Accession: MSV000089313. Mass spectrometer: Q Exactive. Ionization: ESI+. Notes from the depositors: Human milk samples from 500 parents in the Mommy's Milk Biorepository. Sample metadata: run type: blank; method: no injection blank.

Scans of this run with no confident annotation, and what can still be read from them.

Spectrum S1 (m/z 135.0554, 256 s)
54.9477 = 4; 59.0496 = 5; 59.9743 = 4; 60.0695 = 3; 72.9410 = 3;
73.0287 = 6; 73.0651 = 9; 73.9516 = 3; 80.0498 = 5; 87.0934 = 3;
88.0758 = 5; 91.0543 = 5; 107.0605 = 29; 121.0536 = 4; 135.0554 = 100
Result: Ion formula C7H7N2O+; adduct and structure open.

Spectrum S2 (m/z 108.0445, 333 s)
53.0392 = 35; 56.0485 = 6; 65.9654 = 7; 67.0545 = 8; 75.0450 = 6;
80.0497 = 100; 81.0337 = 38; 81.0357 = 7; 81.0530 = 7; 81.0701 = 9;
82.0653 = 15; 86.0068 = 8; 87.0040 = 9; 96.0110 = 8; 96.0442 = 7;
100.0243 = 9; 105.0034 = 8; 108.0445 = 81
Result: Ion formula C6H6NO+; adduct and structure open. This scan alone may not settle the call. Confidence 0.98.
Fragment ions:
- 108.0445: C6H6NO+ precursor
- 81.0337: C5H5O+ loss of HCN
- 80.0497: C5H6N+ loss of CO
- 53.0392: C4H5+ loss of C2HNO

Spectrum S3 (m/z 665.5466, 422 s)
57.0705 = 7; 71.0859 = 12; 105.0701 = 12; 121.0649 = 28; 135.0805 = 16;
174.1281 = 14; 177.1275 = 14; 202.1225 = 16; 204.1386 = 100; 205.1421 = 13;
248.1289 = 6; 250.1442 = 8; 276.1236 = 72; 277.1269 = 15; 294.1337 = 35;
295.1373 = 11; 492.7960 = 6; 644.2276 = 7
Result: Ranked ion formulas (unconfirmed): C39H73N2O6+ (score 0.72, explains 71%). Assuming C39H73N2O6+: main product ions: 294.1337 C15H20NO5+, 276.1236 C15H18NO4+, 250.1442 C14H20NO3+, 248.1289 C14H18NO3+, 204.1386 C13H18NO+, 202.1225 C13H16NO+, 177.1275 C12H17O+, 174.1281 C12H16N+, 135.0805 C9H11O+, 121.0649 C8H9O+, 105.0701 C8H9+, 71.0859 C5H11+, 57.0705 C4H9+.

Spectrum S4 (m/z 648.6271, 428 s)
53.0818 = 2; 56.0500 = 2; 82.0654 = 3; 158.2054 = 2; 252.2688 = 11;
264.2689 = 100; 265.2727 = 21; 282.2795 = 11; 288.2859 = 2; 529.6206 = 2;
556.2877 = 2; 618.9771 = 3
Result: Tentatively the lipid Cer 42:2;O2 (C42H81NO3, [M+H]+). Confidence 0.60.
Fragment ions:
- 282.2795: C18H36NO+
- 264.2689: C18H34N+
- 252.2688: C17H34N+

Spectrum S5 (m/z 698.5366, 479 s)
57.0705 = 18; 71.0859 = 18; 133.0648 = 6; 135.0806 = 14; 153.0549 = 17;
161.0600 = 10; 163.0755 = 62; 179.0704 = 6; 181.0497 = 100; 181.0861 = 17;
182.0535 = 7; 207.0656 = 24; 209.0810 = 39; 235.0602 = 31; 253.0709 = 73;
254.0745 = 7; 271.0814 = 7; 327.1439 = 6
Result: Low-mass fragments fit 153.0549 C8H9O3+, 135.0806 C9H11O+, 71.0859 C5H11+.
